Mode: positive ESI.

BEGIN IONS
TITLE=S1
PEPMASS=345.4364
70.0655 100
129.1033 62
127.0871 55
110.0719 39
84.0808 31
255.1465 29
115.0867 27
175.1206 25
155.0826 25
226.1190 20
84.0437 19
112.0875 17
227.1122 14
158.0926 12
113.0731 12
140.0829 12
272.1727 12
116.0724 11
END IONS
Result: Small ions: 129.1033 C6H13N2O+, 115.0867 C5H11N2O+, 84.0808 C5H10N+, 70.0655 C4H8N+. Formula: undetermined. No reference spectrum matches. Observed at 0.4 min.

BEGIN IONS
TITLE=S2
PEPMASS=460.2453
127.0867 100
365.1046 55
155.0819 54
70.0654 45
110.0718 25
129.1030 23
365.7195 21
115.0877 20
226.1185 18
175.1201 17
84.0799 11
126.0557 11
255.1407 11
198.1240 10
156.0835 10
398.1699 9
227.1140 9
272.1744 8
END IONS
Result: Small ions: 115.0877 C5H11N2O+, 84.0799 C5H10N+, 70.0654 C4H8N+. Formula: undetermined. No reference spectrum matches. Observed at 0.5 min.

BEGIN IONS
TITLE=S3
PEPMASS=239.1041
136.0765 100 C8H10NO+
165.0543 35 C9H9O3+ loss of C2H6N2O
123.0444 31 C7H7O2+
98.9751 29
119.0496 29 C8H7O+
131.0015 25
149.0130 21
110.0713 19
112.9921 16
147.0448 13 C9H7O2+ loss of C2H8N2O2
182.0839 13
137.0798 12
84.0816 10 C5H10N+
164.9841 9
95.0601 9 C5H7N2+
70.0641 8
191.0246 8
91.0540 7 C7H7+
END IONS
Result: [M+H]+ of C11H14N2O4; a weak lead is Gly-Tyr, NCC(=O)NC(Cc1ccc(O)cc1)C(=O)O or something close to it. Likely class: Carboxylic acids and derivatives. Observed at 0.6 min.
Chance of each structure for C11H14N2O4 [M+H]+: Gly-Tyr, NCC(=O)NC(Cc1ccc(O)cc1)C(=O)O 0.58; 3-(4-hydroxyphenyl)-2-(methylcarbamoylamino)propanoic acid, CNC(=O)NC(Cc1ccc(O)cc1)C(=O)O 0.05; something else 0.37

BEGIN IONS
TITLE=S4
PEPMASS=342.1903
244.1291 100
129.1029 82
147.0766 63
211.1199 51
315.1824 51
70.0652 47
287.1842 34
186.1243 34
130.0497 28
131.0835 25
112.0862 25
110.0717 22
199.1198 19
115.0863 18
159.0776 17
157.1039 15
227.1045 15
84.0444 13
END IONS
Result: Small ions: 147.0766 C5H11N2O3+, 115.0863 C5H11N2O+, 84.0444 C4H6NO+, 70.0652 C4H8N+. Formula: undetermined. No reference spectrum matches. Observed at 0.7 min.

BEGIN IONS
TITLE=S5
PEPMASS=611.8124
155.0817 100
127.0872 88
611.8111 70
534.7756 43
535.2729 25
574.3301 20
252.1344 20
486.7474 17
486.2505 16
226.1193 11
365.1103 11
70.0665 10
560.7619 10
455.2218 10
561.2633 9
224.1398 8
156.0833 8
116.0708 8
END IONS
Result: Small ions: 116.0708 C5H10NO2+, 70.0665 C4H8N+. Formula: undetermined. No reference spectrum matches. Observed at 0.7 min.

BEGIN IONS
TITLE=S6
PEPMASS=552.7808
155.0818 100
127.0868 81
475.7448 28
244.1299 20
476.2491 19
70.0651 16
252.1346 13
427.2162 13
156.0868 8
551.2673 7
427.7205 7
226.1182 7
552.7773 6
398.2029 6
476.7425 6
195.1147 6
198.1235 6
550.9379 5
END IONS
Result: Small ions: 70.0651 C4H8N+. Formula: undetermined. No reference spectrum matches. Observed at 0.9 min.

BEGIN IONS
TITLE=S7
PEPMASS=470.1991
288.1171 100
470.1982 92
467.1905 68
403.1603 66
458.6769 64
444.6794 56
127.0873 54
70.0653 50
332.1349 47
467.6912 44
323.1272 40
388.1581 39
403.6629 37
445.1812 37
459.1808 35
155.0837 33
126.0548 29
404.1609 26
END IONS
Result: Small ions: 70.0653 C4H8N+. Formula: undetermined. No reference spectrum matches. Observed at 1.1 min.

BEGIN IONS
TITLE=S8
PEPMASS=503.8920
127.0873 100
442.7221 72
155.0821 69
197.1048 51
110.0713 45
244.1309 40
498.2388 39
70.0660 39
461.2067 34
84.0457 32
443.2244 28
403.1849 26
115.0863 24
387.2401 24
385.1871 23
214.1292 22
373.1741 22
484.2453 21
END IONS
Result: Small ions: 115.0863 C5H11N2O+, 84.0457 C4H6NO+, 70.0660 C4H8N+. Formula: undetermined. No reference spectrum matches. Observed at 1.2 min.

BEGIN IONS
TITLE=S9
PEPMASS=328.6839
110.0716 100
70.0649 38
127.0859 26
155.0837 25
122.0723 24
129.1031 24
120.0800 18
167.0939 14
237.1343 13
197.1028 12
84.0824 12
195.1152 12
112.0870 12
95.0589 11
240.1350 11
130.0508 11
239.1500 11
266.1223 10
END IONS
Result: Small ions: 70.0649 C4H8N+. Formula: undetermined. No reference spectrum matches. Observed at 1.4 min.

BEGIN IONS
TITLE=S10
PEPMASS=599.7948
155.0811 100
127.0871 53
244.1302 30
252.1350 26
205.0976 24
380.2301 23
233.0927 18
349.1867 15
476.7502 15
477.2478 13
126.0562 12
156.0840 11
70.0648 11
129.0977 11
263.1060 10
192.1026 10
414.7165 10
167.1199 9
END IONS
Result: Small ions: 126.0562 C6H8NO2+, 70.0648 C4H8N+. Formula: undetermined. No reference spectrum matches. Observed at 1.8 min.

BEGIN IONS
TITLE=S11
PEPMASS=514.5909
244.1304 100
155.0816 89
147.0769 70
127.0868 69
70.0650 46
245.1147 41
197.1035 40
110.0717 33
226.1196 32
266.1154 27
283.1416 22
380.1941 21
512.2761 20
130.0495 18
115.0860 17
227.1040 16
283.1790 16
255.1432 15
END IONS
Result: Small ions: 115.0860 C5H11N2O+, 70.0650 C4H8N+. Formula: undetermined. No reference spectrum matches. Observed at 2.2 min.

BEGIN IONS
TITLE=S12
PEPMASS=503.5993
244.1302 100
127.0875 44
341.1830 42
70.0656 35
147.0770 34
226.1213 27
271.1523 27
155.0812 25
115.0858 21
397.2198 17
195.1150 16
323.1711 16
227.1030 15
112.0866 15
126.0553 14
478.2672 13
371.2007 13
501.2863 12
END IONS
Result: Small ions: 70.0656 C4H8N+. Formula: undetermined. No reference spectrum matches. Observed at 2.2 min.

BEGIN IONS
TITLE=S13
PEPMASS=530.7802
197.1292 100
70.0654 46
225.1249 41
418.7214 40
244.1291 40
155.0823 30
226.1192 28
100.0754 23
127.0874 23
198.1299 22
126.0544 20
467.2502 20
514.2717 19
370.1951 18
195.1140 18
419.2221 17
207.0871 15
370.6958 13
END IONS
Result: Small ions: 70.0654 C4H8N+. Formula: undetermined. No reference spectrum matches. Observed at 2.2 min.

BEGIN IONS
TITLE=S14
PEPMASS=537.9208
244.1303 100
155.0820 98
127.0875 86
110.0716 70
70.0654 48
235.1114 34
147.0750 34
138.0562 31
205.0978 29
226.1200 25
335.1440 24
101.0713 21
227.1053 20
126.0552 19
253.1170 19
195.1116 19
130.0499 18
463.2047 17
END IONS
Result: Small ions: 138.0562 C7H8NO2+, 130.0499 C5H8NO3+, 101.0713 C4H9N2O+, 70.0654 C4H8N+. Formula: undetermined. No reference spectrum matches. Observed at 2.3 min.

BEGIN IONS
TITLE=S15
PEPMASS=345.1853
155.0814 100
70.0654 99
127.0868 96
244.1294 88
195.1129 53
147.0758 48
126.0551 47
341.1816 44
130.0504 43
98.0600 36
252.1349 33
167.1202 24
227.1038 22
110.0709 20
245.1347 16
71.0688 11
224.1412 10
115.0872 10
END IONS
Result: Small ions: 147.0758 C5H11N2O3+, 130.0504 C5H8NO3+, 115.0872 C5H11N2O+, 70.0654 C4H8N+. Candidate ion formulas, none certain: C16H29N2O4S+, score 0.12. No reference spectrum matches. Observed at 2.4 min.

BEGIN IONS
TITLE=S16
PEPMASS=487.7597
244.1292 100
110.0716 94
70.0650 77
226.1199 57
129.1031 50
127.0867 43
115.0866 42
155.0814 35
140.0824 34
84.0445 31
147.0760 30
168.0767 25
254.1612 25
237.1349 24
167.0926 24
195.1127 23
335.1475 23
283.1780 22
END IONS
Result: Small ions: 147.0760 C5H11N2O3+, 115.0866 C5H11N2O+, 84.0445 C4H6NO+, 70.0650 C4H8N+. Formula: undetermined. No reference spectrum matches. Observed at 2.4 min.

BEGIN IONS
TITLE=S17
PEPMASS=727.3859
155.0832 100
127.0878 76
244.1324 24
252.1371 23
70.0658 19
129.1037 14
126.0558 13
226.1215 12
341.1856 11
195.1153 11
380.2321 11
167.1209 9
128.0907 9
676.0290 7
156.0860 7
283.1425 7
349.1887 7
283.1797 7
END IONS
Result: Small ions: 129.1037 C6H13N2O+, 127.0878 C6H11N2O+, 70.0658 C4H8N+. Formula: undetermined. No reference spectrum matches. Observed at 2.6 min.

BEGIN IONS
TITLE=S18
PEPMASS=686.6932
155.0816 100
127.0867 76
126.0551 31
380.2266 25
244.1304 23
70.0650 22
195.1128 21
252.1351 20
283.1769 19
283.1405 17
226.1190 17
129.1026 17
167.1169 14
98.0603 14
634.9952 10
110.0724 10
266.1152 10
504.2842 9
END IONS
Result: Small ions: 70.0650 C4H8N+. Formula: undetermined. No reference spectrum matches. Observed at 2.7 min.

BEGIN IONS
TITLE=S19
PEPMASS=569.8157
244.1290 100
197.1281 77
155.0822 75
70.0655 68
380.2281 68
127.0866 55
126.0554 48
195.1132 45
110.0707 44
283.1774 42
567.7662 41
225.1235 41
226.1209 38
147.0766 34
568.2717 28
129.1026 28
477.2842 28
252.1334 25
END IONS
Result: Small ions: 147.0766 C5H11N2O3+, 70.0655 C4H8N+. Formula: undetermined. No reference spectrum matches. Observed at 2.7 min.

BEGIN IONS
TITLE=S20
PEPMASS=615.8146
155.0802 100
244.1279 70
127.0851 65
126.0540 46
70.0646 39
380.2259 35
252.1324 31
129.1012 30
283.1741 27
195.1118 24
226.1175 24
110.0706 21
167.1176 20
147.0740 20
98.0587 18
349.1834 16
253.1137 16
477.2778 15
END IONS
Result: Small ions: 70.0646 C4H8N+. Formula: undetermined. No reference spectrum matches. Observed at 2.8 min.

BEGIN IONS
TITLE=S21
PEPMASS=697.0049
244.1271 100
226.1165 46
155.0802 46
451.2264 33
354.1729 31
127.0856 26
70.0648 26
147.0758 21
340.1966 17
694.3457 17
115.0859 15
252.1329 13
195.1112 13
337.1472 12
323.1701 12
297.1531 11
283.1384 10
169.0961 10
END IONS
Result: Small ions: 147.0758 C5H11N2O3+, 115.0859 C5H11N2O+, 70.0648 C4H8N+. Formula: undetermined. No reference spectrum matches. Observed at 2.9 min.

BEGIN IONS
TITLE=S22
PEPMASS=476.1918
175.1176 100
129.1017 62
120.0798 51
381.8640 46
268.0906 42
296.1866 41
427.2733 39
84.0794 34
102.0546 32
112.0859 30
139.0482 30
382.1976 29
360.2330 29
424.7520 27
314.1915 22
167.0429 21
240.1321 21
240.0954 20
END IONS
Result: Small ions: 102.0546 C4H8NO2+. Formula: undetermined. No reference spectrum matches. Observed at 3.0 min.

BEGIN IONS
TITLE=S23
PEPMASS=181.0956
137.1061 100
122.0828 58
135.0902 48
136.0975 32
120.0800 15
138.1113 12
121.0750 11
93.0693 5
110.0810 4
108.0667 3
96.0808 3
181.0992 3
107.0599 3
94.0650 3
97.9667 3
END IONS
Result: Losses from the precursor: CO2 to 137.1061, CH2O2 to 135.0902, C2H4O2 to 121.0750. Small ions: 136.0975 C5H14NO3+. Formula: undetermined. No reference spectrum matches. Observed at 3.0 min.

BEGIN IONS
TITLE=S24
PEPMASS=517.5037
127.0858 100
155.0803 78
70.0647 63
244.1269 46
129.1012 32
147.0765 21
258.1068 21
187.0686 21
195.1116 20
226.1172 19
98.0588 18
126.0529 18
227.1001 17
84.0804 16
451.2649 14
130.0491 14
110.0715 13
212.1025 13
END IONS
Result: Small ions: 147.0765 C5H11N2O3+, 84.0804 C5H10N+, 70.0647 C4H8N+. Formula: undetermined. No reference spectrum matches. Observed at 3.0 min.

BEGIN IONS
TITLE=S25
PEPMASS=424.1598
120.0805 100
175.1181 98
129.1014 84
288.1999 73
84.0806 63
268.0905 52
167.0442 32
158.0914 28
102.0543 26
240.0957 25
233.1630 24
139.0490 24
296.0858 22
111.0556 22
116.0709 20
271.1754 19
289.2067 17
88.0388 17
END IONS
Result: Small ions: 116.0709 C5H10NO2+, 111.0556 C5H7N2O+, 102.0543 C4H8NO2+, 88.0388 C3H6NO2+, 84.0806 C5H10N+. Formula: undetermined. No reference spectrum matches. Observed at 3.1 min.

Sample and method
Organism or sample type: Homo sapiens
Acquired on: maXis
Sample metadata: extract: methanol; time: time point 8; method: Vials; material: saliva
Data set: SEED - Saliva Metabolomics
Tags: SEED, Saliva
Repository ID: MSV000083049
